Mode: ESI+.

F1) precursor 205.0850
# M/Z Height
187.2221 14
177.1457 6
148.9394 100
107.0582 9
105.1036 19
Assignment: Ion formula probably C12H13O3+. This scan alone may not settle the call. Much of the strong signal is not assigned to this ion. Retention 28.4 min.

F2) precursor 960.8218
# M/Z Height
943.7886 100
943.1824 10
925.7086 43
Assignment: Ion formula probably C57H111NNaO8+. This ion alone may not settle the call. Retention 28.3 min.
Annotated peaks: 943.7886 C57H108NaO8+

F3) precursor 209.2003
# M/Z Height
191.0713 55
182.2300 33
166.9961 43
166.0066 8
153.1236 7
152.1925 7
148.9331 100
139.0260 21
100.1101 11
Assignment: Likely siloxane background ion. This scan alone may not settle the call. Retention 28.5 min.

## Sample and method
Acquired on: LTQ Velos ETD
Study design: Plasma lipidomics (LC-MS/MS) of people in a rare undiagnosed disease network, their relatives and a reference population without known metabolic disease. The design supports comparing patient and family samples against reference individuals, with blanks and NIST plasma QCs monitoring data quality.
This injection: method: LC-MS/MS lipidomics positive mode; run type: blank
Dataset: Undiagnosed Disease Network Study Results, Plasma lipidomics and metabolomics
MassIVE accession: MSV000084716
